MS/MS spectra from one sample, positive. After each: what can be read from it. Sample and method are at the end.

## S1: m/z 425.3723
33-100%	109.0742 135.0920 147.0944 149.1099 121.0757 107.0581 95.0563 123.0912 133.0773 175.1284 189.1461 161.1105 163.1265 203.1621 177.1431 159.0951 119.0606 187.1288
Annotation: By mass alone: 135.0920 C8H11N2+, 123.0912 C7H11N2+, 121.0757 C7H9N2+, 119.0606 C7H7N2+. RT = 406 s

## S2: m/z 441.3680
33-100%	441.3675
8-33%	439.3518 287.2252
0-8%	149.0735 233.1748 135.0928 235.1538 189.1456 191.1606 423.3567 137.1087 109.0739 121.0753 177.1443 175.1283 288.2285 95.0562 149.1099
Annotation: Precursor loses H2O to 423.3567. RT = 398 s

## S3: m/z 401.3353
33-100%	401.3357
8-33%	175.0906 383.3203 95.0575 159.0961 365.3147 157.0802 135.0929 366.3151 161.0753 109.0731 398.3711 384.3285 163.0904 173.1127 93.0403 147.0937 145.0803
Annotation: Not annotated. RT = 399 s

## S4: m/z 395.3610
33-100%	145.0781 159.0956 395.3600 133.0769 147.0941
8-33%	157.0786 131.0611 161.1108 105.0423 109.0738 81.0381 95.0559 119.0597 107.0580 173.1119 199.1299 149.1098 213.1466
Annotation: Unknown. RT = 415 s

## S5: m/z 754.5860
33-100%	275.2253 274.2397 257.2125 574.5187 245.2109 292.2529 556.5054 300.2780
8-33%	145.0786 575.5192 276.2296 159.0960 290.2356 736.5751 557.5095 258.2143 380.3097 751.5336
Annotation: Precursor loses H2O to 736.5751. RT = 408 s

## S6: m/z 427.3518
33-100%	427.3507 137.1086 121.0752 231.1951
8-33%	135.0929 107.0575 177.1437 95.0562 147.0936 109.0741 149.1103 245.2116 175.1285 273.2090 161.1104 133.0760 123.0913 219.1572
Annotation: By mass alone: 133.0760 C8H9N2+, 123.0913 C7H11N2+. RT = 389 s

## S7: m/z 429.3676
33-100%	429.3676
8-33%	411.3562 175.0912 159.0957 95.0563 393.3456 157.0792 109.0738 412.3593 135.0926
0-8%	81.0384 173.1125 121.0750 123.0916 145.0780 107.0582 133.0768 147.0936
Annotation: Precursor loses H2O to 411.3562, 2 H2O to 393.3456. By mass alone: 123.0916 C7H11N2+. RT = 414 s

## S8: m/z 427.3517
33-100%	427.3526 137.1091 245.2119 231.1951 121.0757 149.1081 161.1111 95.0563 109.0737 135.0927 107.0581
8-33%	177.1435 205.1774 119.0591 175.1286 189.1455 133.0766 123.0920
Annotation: By mass alone: 123.0920 C7H11N2+, 121.0757 C7H9N2+. RT = 387 s

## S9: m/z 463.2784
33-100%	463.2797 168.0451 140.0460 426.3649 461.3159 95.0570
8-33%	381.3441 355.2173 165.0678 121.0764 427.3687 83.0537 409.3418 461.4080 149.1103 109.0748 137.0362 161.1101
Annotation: By mass alone: 121.0764 C7H9N2+. RT = 379 s

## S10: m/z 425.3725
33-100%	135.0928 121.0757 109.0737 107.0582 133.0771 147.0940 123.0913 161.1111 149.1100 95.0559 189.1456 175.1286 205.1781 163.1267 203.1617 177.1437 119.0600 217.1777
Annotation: By mass alone: 123.0913 C7H11N2+, 121.0757 C7H9N2+, 119.0600 C7H7N2+. RT = 403 s

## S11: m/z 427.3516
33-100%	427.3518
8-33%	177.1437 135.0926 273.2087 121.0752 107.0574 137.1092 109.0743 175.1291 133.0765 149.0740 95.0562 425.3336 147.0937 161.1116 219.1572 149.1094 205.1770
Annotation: By mass alone: 133.0765 C8H9N2+. RT = 390 s

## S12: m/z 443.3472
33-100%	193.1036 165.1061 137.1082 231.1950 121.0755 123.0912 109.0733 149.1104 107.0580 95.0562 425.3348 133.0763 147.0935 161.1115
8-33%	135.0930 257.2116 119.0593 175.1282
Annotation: Precursor loses H2O to 425.3348. By mass alone: 133.0763 C8H9N2+, 123.0912 C7H11N2+. RT = 406 s

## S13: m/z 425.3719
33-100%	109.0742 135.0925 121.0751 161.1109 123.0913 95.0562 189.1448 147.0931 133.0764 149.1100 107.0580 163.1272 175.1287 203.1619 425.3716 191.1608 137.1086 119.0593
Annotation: By mass alone: 133.0764 C8H9N2+, 123.0913 C7H11N2+. RT = 402 s

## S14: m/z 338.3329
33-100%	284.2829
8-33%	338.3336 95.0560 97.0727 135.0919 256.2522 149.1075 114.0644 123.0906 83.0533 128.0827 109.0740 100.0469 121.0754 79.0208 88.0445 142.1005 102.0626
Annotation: By mass alone: 135.0919 C8H11N2+. RT = 413 s

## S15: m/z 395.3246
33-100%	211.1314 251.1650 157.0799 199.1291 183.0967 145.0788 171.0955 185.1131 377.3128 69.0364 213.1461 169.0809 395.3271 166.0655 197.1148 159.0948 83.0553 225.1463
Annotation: Precursor loses H2O to 377.3128. By mass alone: 166.0655 C12H8N+. RT = 392 s

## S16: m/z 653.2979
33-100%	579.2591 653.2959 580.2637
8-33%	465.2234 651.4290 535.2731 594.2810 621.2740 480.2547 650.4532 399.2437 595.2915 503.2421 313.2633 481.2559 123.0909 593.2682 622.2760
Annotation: Ion C37H41N4O7+, likely [M+H]+ of C37H40N4O7; structure open. Estimated probability 0.73. RT = 405 s.
Chance of each structure for C37H40N4O7 [M+H]+: C=Cc1c2[nH]c(c1C)C=C1N=C(C(=C(O)C(=O)OC)C3=NC(=CC4=NC(=C2)C(C)=C4CC)C(C)=C3C(=O)OC)C(CCC(=O)OC)C1C (12%); not listed (88%)
Peaks: m/z 123.0909 C7H11N2+; m/z 313.2633 C21H33N2+; m/z 399.2437 C27H31N2O+; m/z 480.2547 C32H34NO3+; m/z 503.2421 C31H35O6+; m/z 535.2731 C35H37NO4+•; m/z 579.2591 C34H35N4O5+ (loss of C3H6O2); m/z 595.2915 C35H39N4O5+ (loss of C2H2O2); m/z 653.2959 C37H41N4O7+ (precursor)

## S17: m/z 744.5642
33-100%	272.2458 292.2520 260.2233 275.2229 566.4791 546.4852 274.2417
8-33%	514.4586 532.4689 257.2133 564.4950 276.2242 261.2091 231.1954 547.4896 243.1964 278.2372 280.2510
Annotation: No confident match or formula. RT = 382 s

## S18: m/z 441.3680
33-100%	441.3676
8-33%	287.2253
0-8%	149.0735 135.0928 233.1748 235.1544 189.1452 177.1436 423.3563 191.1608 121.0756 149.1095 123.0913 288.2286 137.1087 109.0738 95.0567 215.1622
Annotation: Precursor loses H2O to 423.3563. By mass alone: 123.0913 C7H11N2+, 121.0756 C7H9N2+. RT = 395 s

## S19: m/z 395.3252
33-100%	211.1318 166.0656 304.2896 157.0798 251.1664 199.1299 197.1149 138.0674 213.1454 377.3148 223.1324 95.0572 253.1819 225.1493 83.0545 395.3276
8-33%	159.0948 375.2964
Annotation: Precursor loses H2O to 377.3148. By mass alone: 166.0656 C12H8N+. RT = 396 s

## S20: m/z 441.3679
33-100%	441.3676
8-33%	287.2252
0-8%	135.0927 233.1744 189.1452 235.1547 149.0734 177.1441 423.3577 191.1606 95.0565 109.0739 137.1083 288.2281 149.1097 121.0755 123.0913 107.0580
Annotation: Precursor loses H2O to 423.3577. By mass alone: 123.0913 C7H11N2+, 121.0755 C7H9N2+. RT = 394 s

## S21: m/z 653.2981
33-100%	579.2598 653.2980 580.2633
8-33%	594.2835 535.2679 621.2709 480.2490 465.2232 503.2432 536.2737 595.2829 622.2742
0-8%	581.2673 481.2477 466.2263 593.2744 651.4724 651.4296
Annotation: Ion C37H41N4O7+, likely [M+H]+ of C37H40N4O7; structure open. Estimated probability 0.77. RT = 403 s.
Chance of each structure for C37H40N4O7 [M+H]+: C=Cc1c2[nH]c(c1C)C=C1N=C(C(=C(O)C(=O)OC)C3=NC(=CC4=NC(=C2)C(C)=C4CC)C(C)=C3C(=O)OC)C(CCC(=O)OC)C1C (13%); not listed (87%)
Peaks: m/z 480.2490 C27H34N3O5+; m/z 481.2477 C31H33N2O3+; m/z 579.2598 C34H35N4O5+ (loss of C3H6O2); m/z 593.2744 C35H37N4O5+ (loss of C2H4O2); m/z 621.2709 C36H37N4O6+ (loss of CH4O); m/z 653.2980 C37H41N4O7+ (precursor)

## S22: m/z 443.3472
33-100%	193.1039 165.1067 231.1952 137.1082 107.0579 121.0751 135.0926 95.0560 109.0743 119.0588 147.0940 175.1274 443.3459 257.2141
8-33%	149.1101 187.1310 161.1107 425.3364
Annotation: Precursor loses H2O to 425.3364. RT = 409 s

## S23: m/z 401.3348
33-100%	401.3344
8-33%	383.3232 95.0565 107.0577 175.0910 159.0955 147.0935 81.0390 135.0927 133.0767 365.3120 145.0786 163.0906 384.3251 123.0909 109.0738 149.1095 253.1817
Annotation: Precursor loses H2O to 383.3232, 2 H2O to 365.3120. RT = 397 s

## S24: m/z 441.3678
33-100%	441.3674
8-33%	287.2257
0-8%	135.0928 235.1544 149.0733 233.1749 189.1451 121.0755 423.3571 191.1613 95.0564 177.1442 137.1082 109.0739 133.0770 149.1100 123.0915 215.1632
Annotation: Precursor loses H2O to 423.3571. By mass alone: 123.0915 C7H11N2+. RT = 397 s

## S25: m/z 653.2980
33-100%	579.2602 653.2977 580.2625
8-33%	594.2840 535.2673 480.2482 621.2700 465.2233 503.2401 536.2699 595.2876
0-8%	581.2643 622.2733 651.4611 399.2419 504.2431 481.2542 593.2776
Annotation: Ion C37H41N4O7+, likely [M+H]+ of C37H40N4O7; structure open. Estimated probability 0.78. RT = 400 s.
Chance of each structure for C37H40N4O7 [M+H]+: C=Cc1c2[nH]c(c1C)C=C1N=C(C(=C(O)C(=O)OC)C3=NC(=CC4=NC(=C2)C(C)=C4CC)C(C)=C3C(=O)OC)C(CCC(=O)OC)C1C (13%); not listed (87%)
Peaks: m/z 399.2419 C27H31N2O+; m/z 480.2482 C27H34N3O5+; m/z 503.2401 C29H33N3O5+•; m/z 535.2673 C30H37N3O6+•; m/z 579.2602 C34H35N4O5+ (loss of C3H6O2); m/z 621.2700 C36H37N4O6+ (loss of CH4O); m/z 653.2977 C37H41N4O7+ (precursor)

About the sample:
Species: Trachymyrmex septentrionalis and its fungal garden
Instrument: impact HD
Material: fungus garden
Latitude and longitude as deposited: 39.87 N, 74.53 W
Extract: dichloromethane:methanol 2:1
Dataset: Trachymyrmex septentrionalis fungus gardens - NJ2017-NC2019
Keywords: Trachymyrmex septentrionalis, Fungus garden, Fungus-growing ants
